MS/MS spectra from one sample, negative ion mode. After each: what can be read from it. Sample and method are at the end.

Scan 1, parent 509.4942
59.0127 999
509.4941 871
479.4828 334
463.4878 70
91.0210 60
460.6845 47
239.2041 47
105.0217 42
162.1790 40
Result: Best ion formula, uncertain: C33H65O3-. Eluted at 24.5 min. Collision energy 30.

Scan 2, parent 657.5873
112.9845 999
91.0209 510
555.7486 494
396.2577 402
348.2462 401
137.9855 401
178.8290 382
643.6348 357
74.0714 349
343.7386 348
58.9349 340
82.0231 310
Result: Likely inorganic or metal-containing ion. Confidence 0.65. Eluted at 24.6 min. Collision energy 30.

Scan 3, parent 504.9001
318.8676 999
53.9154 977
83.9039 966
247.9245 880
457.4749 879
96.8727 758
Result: Likely inorganic or metal-containing ion. Confidence 0.65. Eluted at 24.7 min. Collision energy 30.

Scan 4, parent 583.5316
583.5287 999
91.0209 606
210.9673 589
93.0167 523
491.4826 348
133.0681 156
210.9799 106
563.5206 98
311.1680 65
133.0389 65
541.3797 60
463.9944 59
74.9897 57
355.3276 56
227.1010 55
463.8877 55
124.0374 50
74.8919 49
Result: Best ion formula, uncertain: C36H71O5-. Another ion of the same compound would help confirm this. Much of the strong signal is not assigned to this ion. The spectrum may be mixed. Eluted at 24.9 min. Collision energy 30.

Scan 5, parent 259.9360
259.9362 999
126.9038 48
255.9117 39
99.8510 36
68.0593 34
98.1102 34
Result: Likely inorganic or metal-containing ion. Confidence 0.65. Eluted at 24.8 min. Collision energy 30.

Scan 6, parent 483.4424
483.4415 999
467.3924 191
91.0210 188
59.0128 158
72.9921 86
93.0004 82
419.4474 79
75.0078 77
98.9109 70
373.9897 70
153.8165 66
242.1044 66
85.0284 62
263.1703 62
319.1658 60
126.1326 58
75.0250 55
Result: Best ion formula, uncertain: C30H59O4-. The spectrum may be mixed. Eluted at 24.4 min. Collision energy 30.

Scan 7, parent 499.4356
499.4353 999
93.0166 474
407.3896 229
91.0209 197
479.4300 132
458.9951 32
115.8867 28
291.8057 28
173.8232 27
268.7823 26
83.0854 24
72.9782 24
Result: Best ion formula, uncertain: C30H59O5-. Another ion of the same compound would help confirm this. Eluted at 24.8 min. Collision energy 30.

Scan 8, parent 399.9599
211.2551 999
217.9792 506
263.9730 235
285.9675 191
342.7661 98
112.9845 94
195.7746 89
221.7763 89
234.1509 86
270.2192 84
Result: Likely inorganic or metal-containing ion. Confidence 0.65. Eluted at 25.0 min. Collision energy 30.

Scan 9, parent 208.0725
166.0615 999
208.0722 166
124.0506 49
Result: Losses from the precursor: C2H2O to 166.0615. Candidate ion formulas, none certain: C9H10N3O3- (56% of fragment height). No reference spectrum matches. Eluted at 25.0 min. Collision energy 30.

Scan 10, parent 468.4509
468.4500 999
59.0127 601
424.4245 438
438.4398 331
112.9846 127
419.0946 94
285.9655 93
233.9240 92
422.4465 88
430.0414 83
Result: The ion is C30H59O3-. The selected precursor is its M+1 isotope peak. The spectrum may be mixed. Eluted at 24.6 min. Collision energy 30.

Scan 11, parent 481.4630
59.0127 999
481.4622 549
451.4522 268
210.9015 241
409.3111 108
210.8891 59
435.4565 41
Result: The ion is C31H61O3-. Eluted at 24.6 min. Collision energy 30.

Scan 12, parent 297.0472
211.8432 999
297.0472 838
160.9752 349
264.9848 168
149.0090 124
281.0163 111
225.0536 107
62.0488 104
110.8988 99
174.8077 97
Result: Likely inorganic or metal-containing ion. Confidence 0.65. The spectrum may be mixed. Eluted at 25.0 min. Collision energy 30.

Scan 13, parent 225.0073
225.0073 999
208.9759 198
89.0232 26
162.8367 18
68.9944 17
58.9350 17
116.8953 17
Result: Likely inorganic or metal-containing ion. A better scan would help confirm this. Confidence 0.78. Eluted at 25.0 min. Collision energy 30.

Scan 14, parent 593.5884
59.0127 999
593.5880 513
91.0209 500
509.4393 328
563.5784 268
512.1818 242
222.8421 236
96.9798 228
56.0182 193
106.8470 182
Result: Best ion formula, uncertain: C39H77O3-. Eluted at 25.0 min. Collision energy 30.

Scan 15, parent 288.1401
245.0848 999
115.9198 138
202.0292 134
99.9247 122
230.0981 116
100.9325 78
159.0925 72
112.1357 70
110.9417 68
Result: Candidate ion formulas, none certain: C20H18NO- (39% of fragment height). Top candidate: [M-H]- of C20H19NO. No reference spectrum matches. Eluted at 25.0 min. Collision energy 30.

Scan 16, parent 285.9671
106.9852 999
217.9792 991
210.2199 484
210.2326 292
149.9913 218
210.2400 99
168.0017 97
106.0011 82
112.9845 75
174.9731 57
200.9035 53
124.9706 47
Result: Likely inorganic or metal-containing ion. Confidence 0.80. Eluted at 24.8 min. Collision energy 30.

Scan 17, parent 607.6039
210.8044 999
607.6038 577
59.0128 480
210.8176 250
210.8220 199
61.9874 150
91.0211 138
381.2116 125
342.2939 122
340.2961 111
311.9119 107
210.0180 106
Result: Likely inorganic or metal-containing ion. Confidence 0.80. Eluted at 24.4 min. Collision energy 30.

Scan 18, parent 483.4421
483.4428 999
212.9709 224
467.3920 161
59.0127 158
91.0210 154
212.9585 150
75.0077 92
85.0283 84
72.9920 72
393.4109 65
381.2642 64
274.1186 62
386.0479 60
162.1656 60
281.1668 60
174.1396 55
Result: Best ion formula, uncertain: C30H59O4-. The spectrum may be mixed. Eluted at 25.0 min. Collision energy 30.

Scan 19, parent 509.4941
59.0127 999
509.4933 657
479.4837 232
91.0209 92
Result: Best ion formula, uncertain: C33H65O3-. Eluted at 24.8 min. Collision energy 30.

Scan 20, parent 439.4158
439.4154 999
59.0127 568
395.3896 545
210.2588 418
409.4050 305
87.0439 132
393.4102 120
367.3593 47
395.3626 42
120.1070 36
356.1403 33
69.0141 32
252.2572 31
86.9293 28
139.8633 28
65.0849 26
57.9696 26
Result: Best ion formula, uncertain: C28H55O3-. This spectrum alone may not be enough to confirm it. Eluted at 24.9 min. Collision energy 30.

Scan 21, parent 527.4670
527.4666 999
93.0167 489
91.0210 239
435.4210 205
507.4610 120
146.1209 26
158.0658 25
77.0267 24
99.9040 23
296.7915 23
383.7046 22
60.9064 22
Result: Best ion formula, uncertain: C32H63O5-. Another ion of the same compound would help confirm this. Eluted at 24.7 min. Collision energy 30.

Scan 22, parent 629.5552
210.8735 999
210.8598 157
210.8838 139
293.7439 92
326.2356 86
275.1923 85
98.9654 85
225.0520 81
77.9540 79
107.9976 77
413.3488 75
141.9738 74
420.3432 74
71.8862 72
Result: Likely inorganic or metal-containing ion. Confidence 0.65. Eluted at 24.4 min. Collision energy 30.

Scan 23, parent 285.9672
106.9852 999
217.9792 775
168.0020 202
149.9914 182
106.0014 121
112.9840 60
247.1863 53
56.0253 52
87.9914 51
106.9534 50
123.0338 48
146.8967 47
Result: Likely inorganic or metal-containing ion. Confidence 0.80. Eluted at 24.4 min. Collision energy 30.

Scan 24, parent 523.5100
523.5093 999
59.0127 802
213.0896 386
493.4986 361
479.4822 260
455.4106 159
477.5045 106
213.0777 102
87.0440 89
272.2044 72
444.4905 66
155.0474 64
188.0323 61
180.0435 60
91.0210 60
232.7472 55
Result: Best ion formula, uncertain: C34H67O3-. Confidence 0.85. Eluted at 24.4 min. Collision energy 30.
Annotated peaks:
- 59.0127 C2H3O2-
- 87.0440 C4H7O2-
- 477.5045 C33H65O- (CH2O2 lost)
- 479.4822 C32H63O2- (C2H4O lost)
- 493.4986 C33H65O2- (CH2O lost)
- 523.5093 C34H67O3- precursor

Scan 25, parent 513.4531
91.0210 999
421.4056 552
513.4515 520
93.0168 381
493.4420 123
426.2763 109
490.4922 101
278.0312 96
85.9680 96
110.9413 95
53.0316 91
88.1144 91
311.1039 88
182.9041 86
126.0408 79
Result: Best ion formula, uncertain: C31H61O5-. Another ion of the same compound would help confirm this. Much of the strong signal is not assigned to this ion. The spectrum may be mixed. Eluted at 24.9 min. Collision energy 30.

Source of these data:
Acquired on: Thermo Q Exactive HF-X Orbitrap
Preparation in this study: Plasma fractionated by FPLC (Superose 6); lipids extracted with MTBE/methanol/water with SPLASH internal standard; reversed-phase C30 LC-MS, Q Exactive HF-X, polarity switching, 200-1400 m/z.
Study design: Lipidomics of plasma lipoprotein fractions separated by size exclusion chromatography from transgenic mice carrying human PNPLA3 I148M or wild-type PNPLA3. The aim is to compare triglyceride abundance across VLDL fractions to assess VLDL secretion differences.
Method: reversed phase C30, polarity switching
Run type: pooled QC
This injection: sample source: Plasma VLDL Fraction; sec fraction: QC Pool
Data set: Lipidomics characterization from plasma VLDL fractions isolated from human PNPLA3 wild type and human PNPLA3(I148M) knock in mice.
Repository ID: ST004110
